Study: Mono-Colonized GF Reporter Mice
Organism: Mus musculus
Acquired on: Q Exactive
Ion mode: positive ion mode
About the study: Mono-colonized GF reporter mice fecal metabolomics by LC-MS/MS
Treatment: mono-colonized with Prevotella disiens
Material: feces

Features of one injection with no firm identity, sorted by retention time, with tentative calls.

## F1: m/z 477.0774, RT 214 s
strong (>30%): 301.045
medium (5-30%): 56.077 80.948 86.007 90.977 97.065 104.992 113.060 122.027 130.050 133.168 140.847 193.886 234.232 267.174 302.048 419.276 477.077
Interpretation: Mass differences fit C6H8O6 to 301.045. Small ions: 130.050 C5H8NO3+, 113.060 C6H9O2+, 97.065 C6H9O+.

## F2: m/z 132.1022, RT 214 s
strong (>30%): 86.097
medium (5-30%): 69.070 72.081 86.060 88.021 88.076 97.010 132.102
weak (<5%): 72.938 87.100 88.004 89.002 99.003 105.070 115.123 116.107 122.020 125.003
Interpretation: Tentatively Leucine, CC(C)CC(N)C(=O)O or a related isomer (C6H13NO2, [M+H]+). Likely class: Carboxylic acids and derivatives.
Peaks: m/z 132.102 C6H14NO2+ (precursor) | m/z 88.076 C4H10NO+ (loss of C2H4O) | m/z 86.097 C5H12N+ (loss of CH2O2) | m/z 86.060 C4H8NO+ (loss of C2H6O) | m/z 72.081 C4H10N+ (loss of C2H4O2) | m/z 69.070 C5H9+ (loss of CH5NO2)
Chance of each structure for C6H13NO2 [M+H]+: 68% Leucine, CC(C)CC(N)C(=O)O | 5% Isoleucine, CCC(C)C(N)C(=O)O | 27% not listed

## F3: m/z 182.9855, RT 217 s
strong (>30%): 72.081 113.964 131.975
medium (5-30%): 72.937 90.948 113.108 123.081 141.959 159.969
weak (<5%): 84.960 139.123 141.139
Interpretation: Probably not a sample metabolite as such: iron adduct ion, FeC5H7N2O2+.

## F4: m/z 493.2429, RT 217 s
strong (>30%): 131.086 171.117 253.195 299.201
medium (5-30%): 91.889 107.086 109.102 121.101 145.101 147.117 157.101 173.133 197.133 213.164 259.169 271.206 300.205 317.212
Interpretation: Best ion formula, uncertain: C26H37O9+.
Peaks: m/z 317.212 C20H29O3+ | m/z 299.201 C20H27O2+ | m/z 271.206 C19H27O+ | m/z 259.169 C17H23O2+ | m/z 253.195 C19H25+ | m/z 213.164 C16H21+ | m/z 197.133 C15H17+ | m/z 173.133 C13H17+ | m/z 171.117 C13H15+ | m/z 157.101 C12H13+ | m/z 147.117 C11H15+ | m/z 145.101 C11H13+ | m/z 131.086 C10H11+ | m/z 121.101 C9H13+ | m/z 109.102 C8H13+ | m/z 107.086 C8H11+

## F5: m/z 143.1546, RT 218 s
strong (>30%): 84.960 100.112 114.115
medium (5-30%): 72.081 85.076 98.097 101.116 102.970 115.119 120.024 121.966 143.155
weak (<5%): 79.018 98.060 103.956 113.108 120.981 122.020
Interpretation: C8H19N2+; most likely C8H18N2 as [M+H]+. No structure assigned.
Peaks: m/z 143.155 C8H19N2+ (precursor) | m/z 113.108 C6H13N2+ (loss of C2H6) | m/z 100.112 C6H14N+ (loss of C2H5N) | m/z 98.097 C6H12N+ (loss of C2H7N) | m/z 85.076 C4H9N2+ (loss of C4H10) | m/z 72.081 C4H10N+ (loss of C4H9N)

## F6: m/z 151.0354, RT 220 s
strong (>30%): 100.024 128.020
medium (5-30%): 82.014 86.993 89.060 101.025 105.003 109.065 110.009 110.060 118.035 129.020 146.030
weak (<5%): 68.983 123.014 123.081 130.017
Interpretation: Probably not a sample metabolite as such: magnesium adduct ion, MgC5H7N2O2+.

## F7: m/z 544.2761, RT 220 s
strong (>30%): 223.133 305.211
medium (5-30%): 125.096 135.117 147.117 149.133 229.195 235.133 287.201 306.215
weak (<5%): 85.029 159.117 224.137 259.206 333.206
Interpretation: Best ion formula, uncertain: C26H42NO11+.
Peaks: m/z 305.211 C19H29O3+ | m/z 287.201 C19H27O2+ | m/z 235.133 C14H19O3+ | m/z 229.195 C17H25+ | m/z 223.133 C13H19O3+ | m/z 149.133 C11H17+ | m/z 147.117 C11H15+ | m/z 135.117 C10H15+ | m/z 125.096 C8H13O+ | m/z 85.029 C4H5O2+

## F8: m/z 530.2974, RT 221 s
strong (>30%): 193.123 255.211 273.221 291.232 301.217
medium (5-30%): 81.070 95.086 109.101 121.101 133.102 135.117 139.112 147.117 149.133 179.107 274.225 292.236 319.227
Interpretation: Ranked ion formulas (unconfirmed): C26H44NO10+ 0.75. Under C26H44NO10+: peaks explained: 319.227 C20H31O3+, 301.217 C20H29O2+, 291.232 C19H31O2+, 273.221 C19H29O+, 255.211 C19H27+, 193.123 C12H17O2+, 179.107 C11H15O2+, 149.133 C11H17+, 147.117 C11H15+, 139.112 C9H15O+, 135.117 C10H15+, 133.102 C10H13+, 121.101 C9H13+, 109.101 C8H13+, 95.086 C7H11+, 81.070 C6H9+.

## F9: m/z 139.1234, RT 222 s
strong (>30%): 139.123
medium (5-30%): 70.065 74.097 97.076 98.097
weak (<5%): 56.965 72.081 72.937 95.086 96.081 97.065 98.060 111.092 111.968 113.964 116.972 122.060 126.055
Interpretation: Best ion formula, uncertain: C8H15N2+. A better scan would help confirm this.
Peaks: m/z 139.123 C8H15N2+ (precursor) | m/z 111.092 C6H11N2+ (loss of C2H4) | m/z 98.097 C6H12N+ (loss of C2H3N) | m/z 97.076 C5H9N2+ (loss of C3H6) | m/z 96.081 C6H10N+ (loss of C2H5N) | m/z 95.086 C7H11+ (loss of CH4N2) | m/z 74.097 C4H12N+ (loss of C4H3N) | m/z 72.081 C4H10N+ (loss of C4H5N) | m/z 70.065 C4H8N+ (loss of C4H7N)

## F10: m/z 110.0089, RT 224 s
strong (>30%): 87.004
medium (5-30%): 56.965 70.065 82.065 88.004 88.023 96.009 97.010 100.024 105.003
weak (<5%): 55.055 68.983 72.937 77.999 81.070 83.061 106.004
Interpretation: Probably not a sample metabolite as such: magnesium adduct ion, MgC3H4NO2+.

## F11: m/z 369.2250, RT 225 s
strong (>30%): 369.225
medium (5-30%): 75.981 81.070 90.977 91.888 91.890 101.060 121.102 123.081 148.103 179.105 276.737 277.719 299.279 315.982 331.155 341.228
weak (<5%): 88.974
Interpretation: Best ion formula, uncertain: C18H34NaO6+. A better scan would help confirm this.

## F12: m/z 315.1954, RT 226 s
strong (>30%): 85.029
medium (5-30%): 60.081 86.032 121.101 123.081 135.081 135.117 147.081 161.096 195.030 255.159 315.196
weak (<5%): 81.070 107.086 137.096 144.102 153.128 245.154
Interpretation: C20H27O3+; most likely C20H26O3 as [M+H]+. No structure assigned.
Peaks: m/z 315.196 C20H27O3+ (precursor) | m/z 161.096 C11H13O+ | m/z 153.128 C10H17O+ | m/z 147.081 C10H11O+ | m/z 137.096 C9H13O+ | m/z 135.117 C10H15+ | m/z 135.081 C9H11O+ | m/z 123.081 C8H11O+ | m/z 121.101 C9H13+ | m/z 85.029 C4H5O2+ | m/z 81.070 C6H9+
Chance of each structure for C20H26O3 [M+H]+: 46% 4-Oxoretinoic acid, CC(C=CC1=C(C)C(=O)CCC1(C)C)=CC=CC(C)=CC(=O)O | 54% not listed

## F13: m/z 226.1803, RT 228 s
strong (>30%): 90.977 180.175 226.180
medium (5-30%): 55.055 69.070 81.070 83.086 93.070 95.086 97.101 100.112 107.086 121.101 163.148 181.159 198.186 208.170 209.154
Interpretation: Best ion formula, uncertain: C13H24NO2+.
Peaks: m/z 226.180 C13H24NO2+ (precursor) | m/z 209.154 C13H21O2+ (loss of NH3) | m/z 208.170 C13H22NO+ (loss of H2O) | m/z 198.186 C12H24NO+ (loss of CO) | m/z 181.159 C12H21O+ (loss of CH3NO) | m/z 180.175 C12H22N+ (loss of CH2O2) | m/z 163.148 C12H19+ (loss of CH5NO2) | m/z 121.101 C9H13+ | m/z 107.086 C8H11+ | m/z 100.112 C6H14N+ | m/z 97.101 C7H13+ | m/z 95.086 C7H11+ | m/z 93.070 C7H9+ | m/z 83.086 C6H11+ | m/z 81.070 C6H9+ | m/z 69.070 C5H9+ | m/z 55.055 C4H7+

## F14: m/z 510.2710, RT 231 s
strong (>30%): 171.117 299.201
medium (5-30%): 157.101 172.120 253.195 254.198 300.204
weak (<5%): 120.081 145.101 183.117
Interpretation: Best ion formula, uncertain: C26H40NO9+.
Peaks: m/z 299.201 C20H27O2+ | m/z 253.195 C19H25+ | m/z 171.117 C13H15+ | m/z 157.101 C12H13+ | m/z 145.101 C11H13+

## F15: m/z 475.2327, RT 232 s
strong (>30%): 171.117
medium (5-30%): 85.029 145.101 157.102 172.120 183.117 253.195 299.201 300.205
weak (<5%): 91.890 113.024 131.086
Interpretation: C26H35O8+; most likely C26H34O8 as [M+H]+. No structure assigned.
Peaks: m/z 299.201 C20H27O2+ | m/z 253.195 C19H25+ | m/z 183.117 C14H15+ | m/z 171.117 C13H15+ | m/z 157.102 C12H13+ | m/z 145.101 C11H13+ | m/z 131.086 C10H11+ | m/z 85.029 C4H5O2+

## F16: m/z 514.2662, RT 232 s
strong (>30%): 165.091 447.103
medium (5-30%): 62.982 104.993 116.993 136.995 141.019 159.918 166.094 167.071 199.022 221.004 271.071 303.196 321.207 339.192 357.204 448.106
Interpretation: C25H40NO10+; most likely C25H36O10 as [M+NH4]+. No structure assigned. Likely class: Organooxygen compounds. A better scan would help confirm this.
Peaks: m/z 321.207 C19H29O4+ | m/z 303.196 C19H27O3+ | m/z 167.071 C9H11O3+ | m/z 165.091 C10H13O2+ | m/z 141.019 C6H5O4+
Chance of each structure for C25H36O10 [M+NH4]+: 15% alpha-CMBHC glucuronide, Cc1c(C)c2c(c(C)c1OC1OC(C(=O)O)C(O)C(O)C1O)CCC(C)(CCCC(C)C(=O)O)O2 | 85% not listed

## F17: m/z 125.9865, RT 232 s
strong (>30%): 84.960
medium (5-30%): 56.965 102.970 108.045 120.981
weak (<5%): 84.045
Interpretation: Probably not a sample metabolite as such: calcium adduct ion, CaC3H4NO2+.

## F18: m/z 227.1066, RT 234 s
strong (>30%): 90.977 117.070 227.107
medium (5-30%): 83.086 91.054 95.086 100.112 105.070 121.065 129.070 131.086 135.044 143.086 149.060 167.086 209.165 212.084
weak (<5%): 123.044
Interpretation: C15H15O2+; most likely C15H14O2 as [M+H]+. No structure assigned.
Peaks: m/z 227.107 C15H15O2+ (precursor) | m/z 212.084 C14H12O2+• | m/z 167.086 C13H11+ (loss of C2H4O2) | m/z 149.060 C9H9O2+ (loss of C6H6) | m/z 143.086 C11H11+ (loss of C4H4O2) | m/z 135.044 C8H7O2+ (loss of C7H8) | m/z 131.086 C10H11+ (loss of C5H4O2) | m/z 129.070 C10H9+ (loss of C5H6O2) | m/z 123.044 C7H7O2+ | m/z 121.065 C8H9O+ | m/z 117.070 C9H9+ | m/z 105.070 C8H9+ | m/z 95.086 C7H11+ | m/z 91.054 C7H7+
Chance of each structure for C15H14O2 [M+H]+: 47% Pinosylvin methyl ether, COc1cc(O)cc(C=Cc2ccccc2)c1 | 53% not listed

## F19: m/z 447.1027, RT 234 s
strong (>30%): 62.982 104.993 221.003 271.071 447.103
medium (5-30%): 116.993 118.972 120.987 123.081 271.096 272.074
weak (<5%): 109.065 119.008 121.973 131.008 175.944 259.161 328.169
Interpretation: Mass differences fit C6H8O6 to 271.071. Small ions: 123.081 C8H11O+, 109.065 C7H9O+.

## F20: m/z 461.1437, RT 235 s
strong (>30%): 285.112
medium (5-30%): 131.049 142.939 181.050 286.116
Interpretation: C23H25O10+; most likely C23H24O10 as [M+H]+. No structure assigned.
Peaks: m/z 285.112 C17H17O4+ | m/z 181.050 C9H9O4+ | m/z 131.049 C9H7O+

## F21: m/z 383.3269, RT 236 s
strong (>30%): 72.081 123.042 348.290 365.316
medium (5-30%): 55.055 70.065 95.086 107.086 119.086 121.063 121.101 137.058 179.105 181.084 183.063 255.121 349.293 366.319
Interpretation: Best ion formula, uncertain: C22H43N2O3+. A better scan would help confirm this.
Peaks: m/z 365.316 C22H41N2O2+ (loss of H2O) | m/z 348.290 C22H38NO2+ (loss of H2O + NH3) | m/z 121.101 C9H13+ | m/z 119.086 C9H11+ | m/z 107.086 C8H11+ | m/z 95.086 C7H11+ | m/z 72.081 C4H10N+ | m/z 70.065 C4H8N+ | m/z 55.055 C4H7+

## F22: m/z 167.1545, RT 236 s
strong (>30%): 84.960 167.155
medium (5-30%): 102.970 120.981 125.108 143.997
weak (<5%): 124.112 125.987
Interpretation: Best ion formula, uncertain: C10H19N2+. This spectrum alone may not be enough to confirm it. Much of the strong signal is not assigned to this ion.

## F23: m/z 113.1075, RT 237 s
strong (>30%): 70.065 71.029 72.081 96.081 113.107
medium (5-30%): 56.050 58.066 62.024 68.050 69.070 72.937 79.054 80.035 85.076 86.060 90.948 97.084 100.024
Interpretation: The ion is C6H13N2+.
Peaks: m/z 113.107 C6H13N2+ (precursor) | m/z 96.081 C6H10N+ (loss of NH3) | m/z 85.076 C4H9N2+ (loss of C2H4) | m/z 72.081 C4H10N+ (loss of C2H3N) | m/z 70.065 C4H8N+ (loss of C2H5N) | m/z 69.070 C5H9+ (loss of CH4N2) | m/z 68.050 C4H6N+ (loss of C2H7N) | m/z 58.066 C3H8N+ (loss of C3H5N) | m/z 56.050 C3H6N+ (loss of C3H7N)

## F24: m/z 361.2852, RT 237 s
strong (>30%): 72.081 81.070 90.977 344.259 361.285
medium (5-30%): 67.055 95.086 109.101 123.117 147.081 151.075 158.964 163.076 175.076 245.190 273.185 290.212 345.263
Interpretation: C22H37N2O2+; most likely C22H36N2O2 as [M+H]+. No structure assigned.
Peaks: m/z 361.285 C22H37N2O2+ (precursor) | m/z 344.259 C22H34NO2+ (loss of NH3) | m/z 290.212 C18H28NO2+ (loss of C4H9N) | m/z 273.185 C18H25O2+ (loss of C4H12N2) | m/z 245.190 C17H25O+ | m/z 175.076 C11H11O2+ | m/z 163.076 C10H11O2+ | m/z 151.075 C9H11O2+ | m/z 147.081 C10H11O+ | m/z 123.117 C9H15+ | m/z 109.101 C8H13+ | m/z 95.086 C7H11+ | m/z 81.070 C6H9+ | m/z 72.081 C4H10N+ | m/z 67.055 C5H7+

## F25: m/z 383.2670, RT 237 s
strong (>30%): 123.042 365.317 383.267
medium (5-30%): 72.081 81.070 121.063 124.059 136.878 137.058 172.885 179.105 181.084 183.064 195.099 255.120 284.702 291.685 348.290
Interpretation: Best ion formula, uncertain: C22H36N2NaO2+. Another ion of the same compound would help confirm this.
